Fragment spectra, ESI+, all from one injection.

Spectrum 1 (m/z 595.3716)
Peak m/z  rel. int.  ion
81.0700  0.232  C6H9+
89.0597  0.523
93.0699  0.194  C7H9+
95.0857  0.206  C7H11+
105.0700  0.177  C8H9+
107.0856  0.154  C8H11+
119.0856  0.165  C9H11+
133.0860  0.239
145.1012  0.156  C11H13+
147.1169  0.151  C11H15+
159.0918  0.202  C10H11N2+
188.0707  1.000  C11H10NO2+
205.0970  0.611  C11H13N2O2+
213.1644  0.152  C16H21+
319.2433  0.243  C24H31+
337.2520  0.510  C24H33O+
355.2643  0.175  C24H35O2+
541.3416  0.203  C35H45N2O3+
Annotation: Tentative composition C35H51N2O6+. This scan alone may not settle the call. tR 5.2 min.

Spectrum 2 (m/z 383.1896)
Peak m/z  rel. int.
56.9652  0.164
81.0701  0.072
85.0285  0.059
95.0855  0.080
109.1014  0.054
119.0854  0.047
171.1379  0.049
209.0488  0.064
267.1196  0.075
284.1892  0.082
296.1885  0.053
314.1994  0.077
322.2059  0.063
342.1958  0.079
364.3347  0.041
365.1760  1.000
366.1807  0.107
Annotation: By mass alone: 109.1014 C8H13+, 95.0855 C7H11+, 85.0285 C4H5O2+, 81.0701 C6H9+. Tentative formulas, best first: C22H28N2O2P+, score 0.20. tR 6.3 min.

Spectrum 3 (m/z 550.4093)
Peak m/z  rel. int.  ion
57.0340  0.103  C3H5O+
57.0703  0.053  C4H9+
59.0496  1.000  C3H7O+
71.0858  0.061  C5H11+
81.0700  0.054  C6H9+
87.0441  0.078  C4H7O2+
89.0598  0.193
95.0853  0.054  C7H11+
115.0754  0.055  C6H11O2+
117.0910  0.284  C6H13O2+
131.0704  0.055  C6H11O3+
133.0860  0.103
143.1068  0.065  C8H15O2+
175.1330  0.132  C9H19O3+
307.2413  0.051
353.2476  0.134
371.2584  0.121
447.3449  0.056  C28H47O4+
Annotation: Tentative composition C32H56NO6+. tR 7.2 min.

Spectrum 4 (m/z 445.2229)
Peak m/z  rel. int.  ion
57.0703  0.072  C4H9+
71.0858  0.093  C5H11+
202.9620  1.000  C4H4NaO6S+
220.9727  0.976  C4H6NaO7S+
235.1301  0.047  C12H20NaO3+
249.1845  0.047
333.0976  0.138  C12H22NaO7S+
Annotation: Tentatively Docusate, CCCCC(CC)COC(=O)CC(C(=O)OCC(CC)CCCC)S(=O)(=O)O (C20H38O7S, [M+Na]+). Likely class: Fatty Acyls. tR 5.8 min.
Structure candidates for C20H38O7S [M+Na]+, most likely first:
  70% Docusate, CCCCC(CC)COC(=O)CC(C(=O)OCC(CC)CCCC)S(=O)(=O)O
  6% 1,4-dioctoxy-1,4-dioxobutane-2-sulfonic acid, CCCCCCCCOC(=O)CC(C(=O)OCCCCCCCC)S(=O)(=O)O
  24% something else

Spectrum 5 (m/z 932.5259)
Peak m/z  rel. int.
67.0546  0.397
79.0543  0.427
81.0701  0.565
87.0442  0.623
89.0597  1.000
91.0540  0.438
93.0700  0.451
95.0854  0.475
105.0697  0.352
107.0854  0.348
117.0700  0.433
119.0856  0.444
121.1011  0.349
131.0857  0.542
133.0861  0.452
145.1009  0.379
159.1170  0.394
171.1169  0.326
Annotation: By mass alone: 171.1169 C13H15+, 159.1170 C12H15+, 145.1009 C11H13+, 131.0857 C10H11+, 121.1011 C9H13+, 119.0856 C9H11+, 117.0700 C9H9+, 107.0854 C8H11+, 105.0697 C8H9+, 95.0854 C7H11+, 93.0700 C7H9+, 91.0540 C7H7+, 89.0597 C4H9O2+, 87.0442 C4H7O2+, 81.0701 C6H9+, 79.0543 C6H7+, 67.0546 C5H7+. Often a marker: 91.0540 (benzyl or tropylium), 89.0597 (polyethylene glycol unit); isomers are possible. tR 7.3 min.

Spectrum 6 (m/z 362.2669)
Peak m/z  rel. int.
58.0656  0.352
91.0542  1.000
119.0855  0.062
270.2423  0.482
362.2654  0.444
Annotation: By mass alone: 119.0855 C9H11+, 91.0542 C7H7+, 58.0656 C3H8N+. Often a marker: 91.0542 (benzyl or tropylium); isomers are possible. tR 5.5 min.

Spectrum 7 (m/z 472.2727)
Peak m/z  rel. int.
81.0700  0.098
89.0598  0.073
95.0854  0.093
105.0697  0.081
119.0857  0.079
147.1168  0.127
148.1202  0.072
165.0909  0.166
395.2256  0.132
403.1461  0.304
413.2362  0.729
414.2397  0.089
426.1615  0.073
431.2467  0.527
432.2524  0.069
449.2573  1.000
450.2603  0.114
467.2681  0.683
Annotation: By mass alone: 147.1168 C11H15+, 119.0857 C9H11+, 105.0697 C8H9+, 95.0854 C7H11+, 89.0598 C4H9O2+, 81.0700 C6H9+. tR 5.1 min.

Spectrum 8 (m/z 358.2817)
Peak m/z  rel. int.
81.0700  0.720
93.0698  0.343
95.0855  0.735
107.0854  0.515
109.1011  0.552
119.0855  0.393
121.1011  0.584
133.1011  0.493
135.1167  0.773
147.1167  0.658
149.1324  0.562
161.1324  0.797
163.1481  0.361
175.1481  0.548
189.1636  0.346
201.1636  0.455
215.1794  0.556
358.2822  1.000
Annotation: By mass alone: 163.1481 C12H19+, 161.1324 C12H17+, 149.1324 C11H17+, 147.1167 C11H15+, 135.1167 C10H15+, 121.1011 C9H13+, 119.0855 C9H11+, 109.1011 C8H13+, 107.0854 C8H11+, 95.0855 C7H11+, 93.0698 C7H9+, 81.0700 C6H9+. tR 5.6 min.

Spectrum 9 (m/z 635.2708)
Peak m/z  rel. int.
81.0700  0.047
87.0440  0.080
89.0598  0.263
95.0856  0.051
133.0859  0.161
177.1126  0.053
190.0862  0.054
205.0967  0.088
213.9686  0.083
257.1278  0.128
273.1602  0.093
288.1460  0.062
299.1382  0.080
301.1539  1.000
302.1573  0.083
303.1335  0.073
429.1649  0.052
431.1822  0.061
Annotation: By mass alone: 95.0856 C7H11+, 89.0598 C4H9O2+, 87.0440 C4H7O2+. Often a marker: 89.0598 (polyethylene glycol unit); isomers are possible. tR 5.0 min.

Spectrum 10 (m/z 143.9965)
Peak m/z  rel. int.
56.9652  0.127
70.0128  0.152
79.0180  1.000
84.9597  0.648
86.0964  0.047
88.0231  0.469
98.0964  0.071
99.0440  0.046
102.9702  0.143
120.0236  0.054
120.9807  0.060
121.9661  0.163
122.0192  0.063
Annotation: By mass alone: 79.0180 C5H3O+. tR 5.1 min.

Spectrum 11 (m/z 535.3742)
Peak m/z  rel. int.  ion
67.0545  0.633  C5H7+
81.0700  0.842  C6H9+
83.0492  0.711  C5H7O+
89.0597  0.469
93.0699  0.921  C7H9+
95.0855  0.483  C7H11+
105.0698  0.699  C8H9+
117.0699  0.474  C9H9+
119.0854  0.679  C9H11+
121.1011  0.536  C9H13+
131.0854  0.618  C10H11+
133.1012  0.484
145.1011  0.675  C11H13+
147.1168  0.624  C11H15+
159.1169  1.000  C12H15+
201.1634  0.875  C15H21+
219.1746  0.596  C15H23O+
428.3149  0.510  C27H42NO3+
Annotation: Tentative composition C30H51N2O6+. tR 5.1 min.

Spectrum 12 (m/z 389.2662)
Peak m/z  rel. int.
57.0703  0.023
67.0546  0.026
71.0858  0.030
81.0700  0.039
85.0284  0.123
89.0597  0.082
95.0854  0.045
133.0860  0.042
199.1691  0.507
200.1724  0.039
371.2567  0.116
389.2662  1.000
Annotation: Losses from the precursor: H2O to 371.2567. By mass alone: 95.0854 C7H11+, 89.0597 C4H9O2+, 85.0284 C4H5O2+, 81.0700 C6H9+, 71.0858 C5H11+, 67.0546 C5H7+. Often a marker: 89.0597 (polyethylene glycol unit); isomers are possible. Tentative formulas, best first: C22H38NaO4+, score 0.27. tR 5.9 min.

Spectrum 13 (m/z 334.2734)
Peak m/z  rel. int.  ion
57.0703  0.013  C4H9+
69.0701  0.020  C5H9+
80.0496  0.255  C5H6N+
81.0700  0.027  C6H9+
83.0856  0.013  C6H11+
95.0854  0.023  C7H11+
97.1011  0.010  C7H13+
137.1324  0.017  C10H17+
334.2737  1.000  C21H36NO2+ precursor
Annotation: [M]+ of C21H36NO2; probably 16-pyridin-1-ium-1-ylhexadecanoic acid, O=C(O)CCCCCCCCCCCCCCC[n+]1ccccc1 or a near isomer. tR 5.5 min.
Structure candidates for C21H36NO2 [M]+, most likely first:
  72% 16-pyridin-1-ium-1-ylhexadecanoic acid, O=C(O)CCCCCCCCCCCCCCC[n+]1ccccc1
  28% something else

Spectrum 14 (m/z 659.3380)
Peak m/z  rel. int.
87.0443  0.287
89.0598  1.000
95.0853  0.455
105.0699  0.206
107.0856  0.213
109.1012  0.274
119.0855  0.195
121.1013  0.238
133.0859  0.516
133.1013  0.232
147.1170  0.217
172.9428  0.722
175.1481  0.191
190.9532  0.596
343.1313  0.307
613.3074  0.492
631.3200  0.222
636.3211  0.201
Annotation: By mass alone: 147.1170 C11H15+, 121.1013 C9H13+, 119.0855 C9H11+, 109.1012 C8H13+, 107.0856 C8H11+, 105.0699 C8H9+, 95.0853 C7H11+, 89.0598 C4H9O2+, 87.0443 C4H7O2+. Often a marker: 89.0598 (polyethylene glycol unit); isomers are possible. tR 5.2 min.

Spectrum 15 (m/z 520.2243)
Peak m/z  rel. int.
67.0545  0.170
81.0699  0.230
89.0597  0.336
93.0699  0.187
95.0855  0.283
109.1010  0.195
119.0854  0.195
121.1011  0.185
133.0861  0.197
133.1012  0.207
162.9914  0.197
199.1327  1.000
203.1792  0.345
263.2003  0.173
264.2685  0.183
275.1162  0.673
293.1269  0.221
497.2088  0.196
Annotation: By mass alone: 121.1011 C9H13+, 119.0854 C9H11+, 109.1010 C8H13+, 95.0855 C7H11+, 93.0699 C7H9+, 89.0597 C4H9O2+, 81.0699 C6H9+, 67.0545 C5H7+. Often a marker: 89.0597 (polyethylene glycol unit); isomers are possible. tR 5.8 min.

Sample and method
Species: Homo sapiens
Acquired on: Q Exactive
Study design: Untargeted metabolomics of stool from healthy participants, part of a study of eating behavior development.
Extract: ethanol-water (9:1)
Material: stool
Clinical group: healthy
Method: C18 RP-UHPLC, Q Exactive, positive mode
Dataset: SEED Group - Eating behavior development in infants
Tags: Metabolomics
